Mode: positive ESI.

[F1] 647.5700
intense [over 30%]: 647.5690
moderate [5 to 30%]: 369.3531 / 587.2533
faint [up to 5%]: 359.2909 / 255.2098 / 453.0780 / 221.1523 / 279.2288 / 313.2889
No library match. Tentative formulas, best first: C40H75N2O4+ 0.16. RT = 637 s

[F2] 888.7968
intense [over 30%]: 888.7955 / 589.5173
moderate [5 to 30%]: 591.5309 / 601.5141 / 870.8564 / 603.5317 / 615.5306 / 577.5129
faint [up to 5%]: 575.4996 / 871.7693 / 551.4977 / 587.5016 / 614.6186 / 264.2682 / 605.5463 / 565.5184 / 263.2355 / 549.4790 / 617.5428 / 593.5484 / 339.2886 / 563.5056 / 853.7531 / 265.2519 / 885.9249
Ion formula C56H106NO6+; adduct and structure open. This scan alone may not settle the call. RT = 638 s

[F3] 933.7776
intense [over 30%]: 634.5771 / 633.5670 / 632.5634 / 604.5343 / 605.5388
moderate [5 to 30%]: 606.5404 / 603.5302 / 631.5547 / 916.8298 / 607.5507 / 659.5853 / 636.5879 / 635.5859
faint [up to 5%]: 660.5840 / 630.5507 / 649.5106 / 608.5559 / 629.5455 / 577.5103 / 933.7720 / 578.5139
Tentative composition C59H106NaO6+. This ion alone may not settle the call. RT = 654 s

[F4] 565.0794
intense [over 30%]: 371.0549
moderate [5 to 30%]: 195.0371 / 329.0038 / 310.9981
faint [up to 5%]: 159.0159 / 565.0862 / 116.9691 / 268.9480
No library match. Tentative formulas, best first: C16H27N2O16P2+ 0.17. RT = 655 s

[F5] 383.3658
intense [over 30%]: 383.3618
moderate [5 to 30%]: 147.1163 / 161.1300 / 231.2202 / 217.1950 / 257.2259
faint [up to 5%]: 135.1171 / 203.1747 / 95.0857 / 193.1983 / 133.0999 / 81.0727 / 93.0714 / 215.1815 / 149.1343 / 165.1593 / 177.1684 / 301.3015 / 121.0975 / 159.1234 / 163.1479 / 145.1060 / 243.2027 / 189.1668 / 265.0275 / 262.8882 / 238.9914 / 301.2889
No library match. No formula scored well. Low-mass fragments fit 159.1234 C6H15N4O+, 135.1171 C10H15+, 95.0857 C7H11+, 93.0714 C7H9+. RT = 673 s

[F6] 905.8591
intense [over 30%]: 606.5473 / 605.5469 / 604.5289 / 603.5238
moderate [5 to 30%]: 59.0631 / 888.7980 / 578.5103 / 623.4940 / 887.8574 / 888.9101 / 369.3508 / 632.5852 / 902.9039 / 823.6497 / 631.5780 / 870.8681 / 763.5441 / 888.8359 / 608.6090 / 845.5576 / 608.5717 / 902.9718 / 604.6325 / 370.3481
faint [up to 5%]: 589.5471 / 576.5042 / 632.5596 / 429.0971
Ion formula C57H113N2O5+; adduct and structure open. This ion alone may not settle the call. RT = 679 s

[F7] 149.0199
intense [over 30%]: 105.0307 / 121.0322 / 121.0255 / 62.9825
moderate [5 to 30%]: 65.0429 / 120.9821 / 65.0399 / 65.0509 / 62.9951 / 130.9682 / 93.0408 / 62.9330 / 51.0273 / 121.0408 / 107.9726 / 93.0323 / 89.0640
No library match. No formula scored well. Precursor loses CO to 121.0255, CO2 to 105.0307. RT = 680 s

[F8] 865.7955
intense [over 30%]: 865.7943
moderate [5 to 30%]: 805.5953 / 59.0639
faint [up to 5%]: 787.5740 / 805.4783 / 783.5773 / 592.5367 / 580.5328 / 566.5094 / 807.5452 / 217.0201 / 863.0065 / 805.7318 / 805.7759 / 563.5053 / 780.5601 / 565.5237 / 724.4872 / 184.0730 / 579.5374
Tentative composition C53H105N2O6+. This ion alone may not settle the call. RT = 689 s

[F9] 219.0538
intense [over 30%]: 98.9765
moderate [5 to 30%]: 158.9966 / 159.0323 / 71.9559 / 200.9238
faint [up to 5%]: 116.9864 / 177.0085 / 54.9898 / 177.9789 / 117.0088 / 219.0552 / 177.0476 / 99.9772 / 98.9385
Likely metal adduct ion. (p = 0.60). RT = 706 s

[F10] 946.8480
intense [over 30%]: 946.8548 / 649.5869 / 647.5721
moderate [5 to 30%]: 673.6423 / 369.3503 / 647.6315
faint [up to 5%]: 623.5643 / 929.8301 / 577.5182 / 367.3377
Tentative composition C63H112NO4+. RT = 707 s

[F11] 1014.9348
intense [over 30%]: 1014.9279
moderate [5 to 30%]: 715.6528 / 601.5143 / 717.6688
faint [up to 5%]: 997.9231 / 603.5338 / 741.6700 / 997.1060 / 629.5489 / 687.6302 / 743.6871 / 609.0355 / 691.6569 / 575.4949 / 997.8881 / 713.6398 / 627.0394 / 979.9100 / 393.0346 / 577.5080 / 894.9060 / 803.0804 / 821.0723 / 289.2523 / 689.6439 / 955.0500 / 433.0232
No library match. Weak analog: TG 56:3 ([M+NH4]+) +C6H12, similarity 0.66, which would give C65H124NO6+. No formula scored well. RT = 708 s

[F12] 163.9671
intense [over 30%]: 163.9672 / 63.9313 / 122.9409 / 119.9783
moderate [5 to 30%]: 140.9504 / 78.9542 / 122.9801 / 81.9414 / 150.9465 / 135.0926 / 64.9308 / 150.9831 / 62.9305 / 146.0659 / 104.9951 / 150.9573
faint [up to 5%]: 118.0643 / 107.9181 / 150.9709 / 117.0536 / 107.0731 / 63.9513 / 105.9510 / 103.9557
Likely inorganic or metal-containing ion. (p = 0.80). RT = 711 s

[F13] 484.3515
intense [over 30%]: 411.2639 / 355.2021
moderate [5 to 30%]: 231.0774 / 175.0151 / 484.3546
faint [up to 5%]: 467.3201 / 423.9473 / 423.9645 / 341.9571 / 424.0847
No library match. Tentative formulas, best first: C27H51NO4P+ 0.19; C29H46N3O3+ 0.10. RT = 720 s

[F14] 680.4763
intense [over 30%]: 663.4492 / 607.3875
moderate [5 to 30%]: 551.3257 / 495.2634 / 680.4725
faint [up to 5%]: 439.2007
Ion formula C42H67NO4P+; adduct and structure open. RT = 744 s

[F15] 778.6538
intense [over 30%]: 743.6168 [C47H83O6+ (loss of H2O + NH3)] / 778.6537 [precursor]
moderate [5 to 30%]: 761.6274 [C47H85O7+ (loss of NH3)] / 491.3371 / 473.3279 / 221.0471 / 237.0415 [C11H9O6+] / 731.5745
faint [up to 5%]: 479.2976 / 725.5999 / 760.6414 / 507.3312 / 489.3169 / 461.2858 / 209.0108 / 239.0573 / 253.0367 / 701.5814
Tentative composition C47H88NO7+. The call may need more than this one scan. (p = 0.51). RT = 757 s

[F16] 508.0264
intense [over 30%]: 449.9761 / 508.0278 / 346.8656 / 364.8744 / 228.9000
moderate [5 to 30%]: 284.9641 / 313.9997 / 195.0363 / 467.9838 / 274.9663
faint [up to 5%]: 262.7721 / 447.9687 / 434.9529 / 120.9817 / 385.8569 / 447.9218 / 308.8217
Likely inorganic or metal-containing ion. (p = 0.80). RT = 767 s

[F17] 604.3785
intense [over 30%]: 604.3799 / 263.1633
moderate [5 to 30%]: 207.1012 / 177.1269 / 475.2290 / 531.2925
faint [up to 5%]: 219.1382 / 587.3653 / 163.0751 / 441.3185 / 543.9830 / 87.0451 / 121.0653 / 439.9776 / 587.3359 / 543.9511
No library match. Tentative formulas, best first: C32H55NNaO8+ 0.09. RT = 785 s

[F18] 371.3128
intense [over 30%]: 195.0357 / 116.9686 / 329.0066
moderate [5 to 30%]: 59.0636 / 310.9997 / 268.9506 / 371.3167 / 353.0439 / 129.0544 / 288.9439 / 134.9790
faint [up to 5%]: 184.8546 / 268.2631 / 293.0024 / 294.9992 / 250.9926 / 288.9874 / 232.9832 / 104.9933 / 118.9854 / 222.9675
Tentative composition C22H43O4+. The call may need more than this one scan. Some main peaks are unassigned, so the spectrum may be mixed. RT = 790 s

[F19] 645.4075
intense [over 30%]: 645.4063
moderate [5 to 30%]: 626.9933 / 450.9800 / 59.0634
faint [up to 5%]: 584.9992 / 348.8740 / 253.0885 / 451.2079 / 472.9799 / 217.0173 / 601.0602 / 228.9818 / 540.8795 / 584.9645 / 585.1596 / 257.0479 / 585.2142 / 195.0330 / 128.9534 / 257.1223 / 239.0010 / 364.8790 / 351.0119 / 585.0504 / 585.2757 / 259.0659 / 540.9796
Tentative composition C36H57N2O8+. This ion alone may not settle the call. RT = 885 s

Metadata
Method: positive ion mode
Run type: pooled QC
Data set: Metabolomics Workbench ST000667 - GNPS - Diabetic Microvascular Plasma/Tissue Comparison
